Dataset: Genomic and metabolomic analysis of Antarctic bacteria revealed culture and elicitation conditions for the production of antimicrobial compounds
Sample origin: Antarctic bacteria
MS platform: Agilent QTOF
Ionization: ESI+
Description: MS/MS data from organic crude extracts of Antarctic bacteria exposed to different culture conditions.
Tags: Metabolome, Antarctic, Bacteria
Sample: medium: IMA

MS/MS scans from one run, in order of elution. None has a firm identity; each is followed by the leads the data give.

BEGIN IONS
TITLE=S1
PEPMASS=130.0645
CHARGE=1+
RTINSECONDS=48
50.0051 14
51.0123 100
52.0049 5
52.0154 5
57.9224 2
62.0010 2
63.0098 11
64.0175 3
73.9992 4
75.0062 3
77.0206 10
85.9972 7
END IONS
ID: Tentative composition C9H8N+. Much of the strong signal is not assigned to this ion.

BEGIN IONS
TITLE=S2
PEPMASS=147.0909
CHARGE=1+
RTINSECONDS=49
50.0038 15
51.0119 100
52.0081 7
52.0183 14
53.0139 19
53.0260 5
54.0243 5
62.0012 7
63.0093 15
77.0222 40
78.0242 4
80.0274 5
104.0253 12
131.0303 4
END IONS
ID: The ion is C9H11N2+. Another ion of the same compound would help confirm this. Much of the strong signal is not assigned to this ion.

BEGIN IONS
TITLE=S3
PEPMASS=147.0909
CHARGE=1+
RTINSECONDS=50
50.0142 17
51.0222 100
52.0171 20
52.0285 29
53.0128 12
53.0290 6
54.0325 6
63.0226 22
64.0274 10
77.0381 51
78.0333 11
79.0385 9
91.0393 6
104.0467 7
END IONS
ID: [M+H]+ of C9H10N2; best candidate, uncertain: Dimethylbenzimidazole, Cc1cc2nc[nH]c2cc1C.
Structure candidates for C9H10N2 [M+H]+, most likely first: 0.50 Dimethylbenzimidazole, Cc1cc2nc[nH]c2cc1C; 0.06 1,3-Dimethylpyrrolo[1,2-a]pyrazine, Cc1cn2cccc2c(C)n1; 0.05 3,4-Dimethylpyrrolo[1,2-a]pyrazine, Cc1ncc2cccn2c1C; 0.39 other
Peak formulas, by exact mass: 78.0333 = C5H4N+ loss of C4H7N; 77.0381 = C6H5+ loss of C3H6N2; 63.0226 = C5H3+ loss of C4H8N2; 53.0128 = C2HN2+ loss of C7H10; 52.0171 = C3H2N+ loss of C6H9N; 51.0222 = C4H3+ loss of C5H8N2

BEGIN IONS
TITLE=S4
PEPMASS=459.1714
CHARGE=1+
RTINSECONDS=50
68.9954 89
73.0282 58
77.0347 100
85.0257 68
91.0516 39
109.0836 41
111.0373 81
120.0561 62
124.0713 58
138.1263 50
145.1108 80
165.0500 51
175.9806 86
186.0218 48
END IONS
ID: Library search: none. No formula scored well. Small ions: 73.0282 C3H5O2+.

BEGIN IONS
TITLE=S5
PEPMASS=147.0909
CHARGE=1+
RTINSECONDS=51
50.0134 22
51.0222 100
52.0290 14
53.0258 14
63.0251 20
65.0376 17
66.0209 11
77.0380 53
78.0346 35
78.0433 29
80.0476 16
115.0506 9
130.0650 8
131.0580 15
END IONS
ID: [M+H]+ of C9H10N2; best candidate, uncertain: Dimethylbenzimidazole, Cc1cc2nc[nH]c2cc1C.
Structure candidates for C9H10N2 [M+H]+, most likely first: 0.50 Dimethylbenzimidazole, Cc1cc2nc[nH]c2cc1C; 0.06 1,3-Dimethylpyrrolo[1,2-a]pyrazine, Cc1cn2cccc2c(C)n1; 0.05 3,4-Dimethylpyrrolo[1,2-a]pyrazine, Cc1ncc2cccn2c1C; 0.39 other
Peak formulas, by exact mass: 130.0650 = C9H8N+ loss of NH3; 80.0476 = C5H6N+ loss of C4H5N; 78.0346 = C5H4N+ loss of C4H7N; 77.0380 = C6H5+ loss of C3H6N2; 65.0376 = C5H5+ loss of C4H6N2; 51.0222 = C4H3+ loss of C5H8N2

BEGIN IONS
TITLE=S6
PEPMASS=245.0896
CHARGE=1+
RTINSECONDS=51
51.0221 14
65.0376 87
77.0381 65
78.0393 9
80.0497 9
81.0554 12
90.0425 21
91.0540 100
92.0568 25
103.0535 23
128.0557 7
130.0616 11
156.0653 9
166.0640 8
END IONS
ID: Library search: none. Formula candidates: C13H13N2O3+ (score 0.28, explains 83%). Small ions: 80.0497 C5H6N+.

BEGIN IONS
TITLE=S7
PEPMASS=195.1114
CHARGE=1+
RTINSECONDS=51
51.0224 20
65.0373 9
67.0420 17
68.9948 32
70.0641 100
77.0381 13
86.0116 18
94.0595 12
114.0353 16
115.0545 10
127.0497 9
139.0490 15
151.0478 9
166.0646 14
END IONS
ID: [M+H]+ of C10H14N2O2; a weak lead is O=C1C2CCCN2C(=O)C2CCCN12 or something close to it. This scan alone may not settle the call.
Structure candidates for C10H14N2O2 [M+H]+, most likely first: 0.57 O=C1C2CCCN2C(=O)C2CCCN12; 0.04 C=CCC1NC(=O)C2CCCN2C1=O; 0.39 other
Peak formulas, by exact mass: 139.0490 = C6H7N2O2+ loss of C4H8; 127.0497 = C5H7N2O2+ loss of C5H8; 115.0545 = C9H7+ loss of CH8N2O2; 77.0381 = C6H5+; 70.0641 = C4H8N+; 65.0373 = C5H5+; 51.0224 = C4H3+

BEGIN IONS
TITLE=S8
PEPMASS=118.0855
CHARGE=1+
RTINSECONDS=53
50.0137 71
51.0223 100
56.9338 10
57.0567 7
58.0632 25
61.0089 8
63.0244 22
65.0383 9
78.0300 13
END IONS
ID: Tentative composition C5H12NO2+. Likely class: Carboxylic acids and derivatives.
Peak formulas, by exact mass: 65.0383 = C5H5+ loss of 2 H2O + NH3; 51.0223 = C4H3+ loss of CH9NO2

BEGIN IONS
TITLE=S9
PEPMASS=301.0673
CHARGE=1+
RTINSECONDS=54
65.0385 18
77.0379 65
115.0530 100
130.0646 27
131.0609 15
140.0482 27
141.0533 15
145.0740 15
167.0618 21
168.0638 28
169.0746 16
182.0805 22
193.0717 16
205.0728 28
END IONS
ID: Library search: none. Formula candidates: C12H17N2O3S2+ (score 0.13, explains 96%). Small ions: 65.0385 C5H5+.

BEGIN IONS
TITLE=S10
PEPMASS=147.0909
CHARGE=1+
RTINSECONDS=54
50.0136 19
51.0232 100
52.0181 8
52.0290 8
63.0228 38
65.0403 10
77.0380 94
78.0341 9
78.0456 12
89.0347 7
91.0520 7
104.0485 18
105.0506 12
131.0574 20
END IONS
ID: [M+H]+ of C9H10N2, probably Dimethylbenzimidazole, Cc1cc2nc[nH]c2cc1C.
Structure candidates for C9H10N2 [M+H]+, most likely first: 0.72 Dimethylbenzimidazole, Cc1cc2nc[nH]c2cc1C; 0.28 other
Peak formulas, by exact mass: 104.0485 = C7H6N+ loss of C2H5N; 78.0341 = C5H4N+ loss of C4H7N; 77.0380 = C6H5+ phenyl; 63.0228 = C5H3+ loss of C4H8N2; 52.0181 = C3H2N+ loss of C6H9N; 51.0232 = C4H3+ loss of C5H8N2

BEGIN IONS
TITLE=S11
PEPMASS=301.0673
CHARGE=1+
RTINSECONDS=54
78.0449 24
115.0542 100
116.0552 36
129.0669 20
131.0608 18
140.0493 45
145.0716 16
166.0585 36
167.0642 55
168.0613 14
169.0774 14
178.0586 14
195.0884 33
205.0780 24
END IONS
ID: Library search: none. Formula candidates: C10H14N4O5P+ (score 0.10, explains 89%); C12H17N2O3S2+ (score 0.08, explains 90%). Small ions: 115.0542 C9H7+.

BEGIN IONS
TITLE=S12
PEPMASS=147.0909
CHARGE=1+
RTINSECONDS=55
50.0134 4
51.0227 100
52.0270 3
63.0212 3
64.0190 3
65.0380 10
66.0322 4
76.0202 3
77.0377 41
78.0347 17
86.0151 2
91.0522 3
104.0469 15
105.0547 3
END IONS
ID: [M+H]+ of C9H10N2, probably Dimethylbenzimidazole, Cc1cc2nc[nH]c2cc1C.
Structure candidates for C9H10N2 [M+H]+, most likely first: 0.72 Dimethylbenzimidazole, Cc1cc2nc[nH]c2cc1C; 0.28 other
Peak formulas, by exact mass: 78.0347 = C5H4N+ loss of C4H7N; 77.0377 = C6H5+ phenyl; 65.0380 = C5H5+ loss of C4H6N2; 51.0227 = C4H3+ loss of C5H8N2

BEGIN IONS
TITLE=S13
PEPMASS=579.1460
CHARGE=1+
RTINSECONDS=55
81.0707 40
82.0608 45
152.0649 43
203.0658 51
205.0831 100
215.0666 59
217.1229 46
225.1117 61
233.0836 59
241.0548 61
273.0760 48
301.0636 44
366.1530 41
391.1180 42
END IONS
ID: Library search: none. No formula scored well. Small ions: 81.0707 C6H9+.

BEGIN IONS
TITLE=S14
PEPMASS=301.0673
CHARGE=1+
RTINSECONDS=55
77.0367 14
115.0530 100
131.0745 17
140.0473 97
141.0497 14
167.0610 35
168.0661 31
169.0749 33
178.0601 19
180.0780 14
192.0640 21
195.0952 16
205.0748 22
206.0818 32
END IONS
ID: Tentative composition C14H14NaO6+. Another ion of the same compound would help confirm this.

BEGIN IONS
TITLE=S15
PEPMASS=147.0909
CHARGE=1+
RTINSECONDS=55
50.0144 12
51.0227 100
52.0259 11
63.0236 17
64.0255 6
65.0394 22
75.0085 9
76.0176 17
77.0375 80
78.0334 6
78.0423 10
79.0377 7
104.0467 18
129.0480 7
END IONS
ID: [M+H]+ of C9H10N2, probably Dimethylbenzimidazole, Cc1cc2nc[nH]c2cc1C.
Structure candidates for C9H10N2 [M+H]+, most likely first: 0.72 Dimethylbenzimidazole, Cc1cc2nc[nH]c2cc1C; 0.28 other
Peak formulas, by exact mass: 78.0334 = C5H4N+ loss of C4H7N; 77.0375 = C6H5+ phenyl; 65.0394 = C5H5+ loss of C4H6N2; 63.0236 = C5H3+ loss of C4H8N2; 51.0227 = C4H3+ loss of C5H8N2

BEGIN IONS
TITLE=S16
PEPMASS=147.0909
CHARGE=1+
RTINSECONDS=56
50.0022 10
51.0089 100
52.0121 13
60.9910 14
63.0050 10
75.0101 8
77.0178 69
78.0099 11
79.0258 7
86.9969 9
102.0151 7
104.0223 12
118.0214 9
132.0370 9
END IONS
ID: The ion is C9H11N2+. Another ion of the same compound would help confirm this. Much of the strong signal is not assigned to this ion.

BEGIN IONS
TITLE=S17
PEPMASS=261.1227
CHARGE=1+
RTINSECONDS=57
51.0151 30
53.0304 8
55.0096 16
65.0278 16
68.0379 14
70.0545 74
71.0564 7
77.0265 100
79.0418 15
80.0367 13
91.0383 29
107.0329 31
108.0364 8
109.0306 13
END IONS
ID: The ion is C14H17N2O3+. This scan alone may not settle the call. Much of the strong signal is not assigned to this ion.

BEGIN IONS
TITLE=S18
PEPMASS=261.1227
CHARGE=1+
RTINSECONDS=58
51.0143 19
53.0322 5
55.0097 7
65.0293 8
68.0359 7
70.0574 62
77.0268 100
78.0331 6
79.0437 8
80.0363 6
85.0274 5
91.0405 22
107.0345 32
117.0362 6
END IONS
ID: Likely cyclo(tyrosyl-prolyl), O=C1NC(Cc2ccc(O)cc2)C(=O)N2CCCC12 or a close isomer (C14H16N2O3, [M+H]+). This scan alone may not settle the call.
Structure candidates for C14H16N2O3 [M+H]+, most likely first: 0.86 cyclo(tyrosyl-prolyl), O=C1NC(Cc2ccc(O)cc2)C(=O)N2CCCC12; 0.14 other
Peak formulas, by exact mass: 85.0274 = C4H5O2+

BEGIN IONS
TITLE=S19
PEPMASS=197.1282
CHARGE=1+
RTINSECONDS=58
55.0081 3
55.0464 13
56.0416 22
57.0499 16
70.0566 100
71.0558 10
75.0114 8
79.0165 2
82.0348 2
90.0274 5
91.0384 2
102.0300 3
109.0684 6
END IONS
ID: Tentative composition C10H17N2O2+. This scan alone may not settle the call. Much of the strong signal is not assigned to this ion.

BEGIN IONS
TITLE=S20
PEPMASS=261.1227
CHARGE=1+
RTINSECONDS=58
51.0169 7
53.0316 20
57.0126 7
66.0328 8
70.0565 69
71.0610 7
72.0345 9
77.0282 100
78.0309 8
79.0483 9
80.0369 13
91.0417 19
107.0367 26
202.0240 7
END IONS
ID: The ion is C14H17N2O3+. This scan alone may not settle the call. Much of the strong signal is not assigned to this ion.

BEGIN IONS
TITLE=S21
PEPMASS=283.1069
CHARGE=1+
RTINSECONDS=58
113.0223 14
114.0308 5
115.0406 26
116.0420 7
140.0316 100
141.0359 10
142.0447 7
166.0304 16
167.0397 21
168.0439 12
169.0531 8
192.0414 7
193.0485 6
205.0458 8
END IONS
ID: The ion is C16H15N2O3+. This scan alone may not settle the call. Much of the strong signal is not assigned to this ion.

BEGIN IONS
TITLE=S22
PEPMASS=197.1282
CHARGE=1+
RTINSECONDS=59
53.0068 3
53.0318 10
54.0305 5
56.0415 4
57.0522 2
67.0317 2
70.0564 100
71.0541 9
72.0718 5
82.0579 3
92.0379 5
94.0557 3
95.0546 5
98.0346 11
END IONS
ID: Tentative composition C10H17N2O2+. This scan alone may not settle the call. Much of the strong signal is not assigned to this ion.

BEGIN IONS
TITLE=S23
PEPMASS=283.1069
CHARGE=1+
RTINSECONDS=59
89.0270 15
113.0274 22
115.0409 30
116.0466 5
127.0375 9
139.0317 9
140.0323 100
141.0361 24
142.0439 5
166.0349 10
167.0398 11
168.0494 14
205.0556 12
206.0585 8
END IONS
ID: C16H15N2O3+; most likely C16H14N2O3 as [M+H]+. No structure assigned. This scan alone may not settle the call.
Peak formulas, by exact mass: 206.0585 = C14H8NO+ loss of C2H7NO2; 140.0323 = C6H6NO3+; 127.0375 = C6H7O3+

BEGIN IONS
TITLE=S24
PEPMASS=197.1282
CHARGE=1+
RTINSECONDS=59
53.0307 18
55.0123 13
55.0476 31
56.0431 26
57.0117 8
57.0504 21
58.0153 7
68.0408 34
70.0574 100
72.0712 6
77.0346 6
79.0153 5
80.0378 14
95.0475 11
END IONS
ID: Tentative composition C10H17N2O2+. This scan alone may not settle the call. Much of the strong signal is not assigned to this ion.

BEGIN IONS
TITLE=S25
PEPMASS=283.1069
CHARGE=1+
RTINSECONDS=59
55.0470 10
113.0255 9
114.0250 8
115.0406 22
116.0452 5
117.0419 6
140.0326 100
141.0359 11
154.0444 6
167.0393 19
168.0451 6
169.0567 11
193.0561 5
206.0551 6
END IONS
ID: C16H15N2O3+; most likely C16H14N2O3 as [M+H]+. No structure assigned. This scan alone may not settle the call.
Peak formulas, by exact mass: 140.0326 = C6H6NO3+

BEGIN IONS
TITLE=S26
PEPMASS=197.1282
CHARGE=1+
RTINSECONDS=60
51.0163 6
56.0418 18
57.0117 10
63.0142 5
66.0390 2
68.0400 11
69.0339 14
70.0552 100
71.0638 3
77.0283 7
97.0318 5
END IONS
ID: Tentative composition C10H17N2O2+. This scan alone may not settle the call. Much of the strong signal is not assigned to this ion.

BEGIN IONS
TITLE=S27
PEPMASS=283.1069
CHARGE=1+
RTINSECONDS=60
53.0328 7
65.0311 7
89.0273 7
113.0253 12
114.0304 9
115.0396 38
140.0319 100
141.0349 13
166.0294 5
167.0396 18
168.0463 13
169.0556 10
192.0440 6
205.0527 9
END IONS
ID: The ion is C16H15N2O3+. This scan alone may not settle the call. Much of the strong signal is not assigned to this ion.

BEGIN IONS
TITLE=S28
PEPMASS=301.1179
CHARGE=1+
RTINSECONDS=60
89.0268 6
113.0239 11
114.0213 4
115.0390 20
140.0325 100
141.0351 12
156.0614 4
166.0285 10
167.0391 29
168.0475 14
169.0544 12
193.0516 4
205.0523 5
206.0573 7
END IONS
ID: C16H17N2O4+; most likely C16H16N2O4 as [M+H]+. No structure assigned. Likely class: Harmala alkaloids. This scan alone may not settle the call.
Structure candidates for C16H16N2O4 [M+H]+, most likely first: 0.42 3,4,5-trihydroxy-1-(9H-pyrido[3,4-b]indol-1-yl)pentan-1-one, O=C(CC(O)C(O)CO)c1nccc2c1[nH]c1ccccc12; 0.58 other
Peak formulas, by exact mass: 140.0325 = C6H6NO3+; 115.0390 = C5H7O3+; 113.0239 = C5H5O3+

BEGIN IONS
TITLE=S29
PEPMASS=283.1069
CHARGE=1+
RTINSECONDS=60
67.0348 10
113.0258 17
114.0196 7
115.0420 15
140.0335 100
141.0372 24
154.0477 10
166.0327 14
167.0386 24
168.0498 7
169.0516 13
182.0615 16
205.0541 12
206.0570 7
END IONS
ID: C16H15N2O3+; most likely C16H14N2O3 as [M+H]+. No structure assigned. Likely class: Harmala alkaloids. This scan alone may not settle the call.
Peak formulas, by exact mass: 140.0335 = C6H6NO3+; 114.0196 = C4H4NO3+
